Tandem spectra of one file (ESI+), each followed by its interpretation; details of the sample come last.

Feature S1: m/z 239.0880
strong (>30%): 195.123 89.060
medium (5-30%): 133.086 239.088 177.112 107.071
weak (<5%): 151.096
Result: Low-mass fragments fit 133.086 C6H13O3+, 107.071 C4H11O3+, 89.060 C4H9O2+. Possible markers: 133.086 (polyethylene glycol unit), 89.060 (polyethylene glycol unit). It comes off at 37 s.

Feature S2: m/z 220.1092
strong (>30%): 176.118 [C10H14N3+] 95.061 [C5H7N2+]
medium (5-30%): 94.066 [C6H8N+] 90.055 [C3H8NO2+] 175.087 [C10H11N2O+] 82.066 [C5H8N+] 132.102 177.122 185.081 86.097 132.081 [C9H10N+] 202.107 173.128 158.060 [C10H8NO+] 184.097
weak (<5%): 181.072 167.070
Result: C11H14N3O2+; most likely C11H13N3O2 as [M+H]+. No structure assigned. (p = 0.77). It comes off at 39 s.

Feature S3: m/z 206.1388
strong (>30%): 76.076 206.142 188.128
medium (5-30%): 102.055 170.117 120.081 171.065 125.060 81.071 146.060 95.050 103.076 147.081 149.098 85.066 161.061 113.061 162.093
Result: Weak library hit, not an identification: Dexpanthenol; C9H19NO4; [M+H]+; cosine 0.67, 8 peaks. Candidate ion formulas, none certain: C9H20NO4+ (score 0.94, explains 59%). Top candidate: [M+H]+ of C9H19NO4. Under C9H20NO4+: main product ions: 188.128 C9H18NO3+, 170.117 C9H16NO2+, 125.060 C7H9O2+, 120.081 C8H10N+, 103.076 C5H11O2+, 102.055 C4H8NO2+, 95.050 C6H7O+, 85.066 C5H9O+, 81.071 C6H9+, 76.076 C3H10NO+. Losses from the precursor: H2O to 188.128, 2 H2O to 170.117. It comes off at 39 s.

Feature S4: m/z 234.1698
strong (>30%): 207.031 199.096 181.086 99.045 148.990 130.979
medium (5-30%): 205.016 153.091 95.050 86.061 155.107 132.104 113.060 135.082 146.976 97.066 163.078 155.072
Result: Tentative composition C11H24NO4+. Some main peaks are unassigned, so the spectrum may be mixed. It comes off at 39 s.

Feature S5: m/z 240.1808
strong (>30%): 195.123 [C8H19O5+] 89.060 [C4H9O2+]
medium (5-30%): 133.086 196.126 177.112 [C8H17O4+] 223.107 107.071 [C4H11O3+ (piece *OCCOCCO)]
weak (<5%): 151.097 [C6H15O4+ (piece *OCCOCCOCCO)]
Result: Likely 3,6,9,12-Tetraoxatetradecan-1-ol, CCOCCOCCOCCOCCO (C10H22O5, [M+NH4]+). Class: Organooxygen compounds. (p = 0.71). It comes off at 40 s.
Structure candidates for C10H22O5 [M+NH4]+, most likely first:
- 3,6,9,12-Tetraoxatetradecan-1-ol, CCOCCOCCOCCOCCO (71%)
- not listed (29%)

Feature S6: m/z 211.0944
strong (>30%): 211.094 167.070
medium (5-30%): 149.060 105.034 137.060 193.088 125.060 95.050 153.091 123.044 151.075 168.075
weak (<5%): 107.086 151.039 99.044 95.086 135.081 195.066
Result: Tentative composition C9H16NaO4+. This scan alone may not settle the call. It comes off at 40 s.

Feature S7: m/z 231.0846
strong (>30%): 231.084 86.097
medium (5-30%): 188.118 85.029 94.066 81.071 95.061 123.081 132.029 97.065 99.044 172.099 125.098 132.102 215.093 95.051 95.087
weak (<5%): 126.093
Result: Low-mass fragments fit 95.061 C5H7N2+, 94.066 C6H8N+. It comes off at 41 s.

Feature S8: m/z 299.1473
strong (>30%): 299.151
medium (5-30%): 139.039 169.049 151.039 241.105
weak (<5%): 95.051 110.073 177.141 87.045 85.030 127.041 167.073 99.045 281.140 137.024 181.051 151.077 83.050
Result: Low-mass fragments fit 139.039 C7H7O3+. It comes off at 41 s.

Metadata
Listed for the study as a whole: Homo sapiens, environmental samples
Acquired on: Orbitrap (Q-Exactive)
Preparation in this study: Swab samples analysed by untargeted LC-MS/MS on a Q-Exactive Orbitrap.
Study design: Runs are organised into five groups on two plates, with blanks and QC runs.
Sample: material: swab
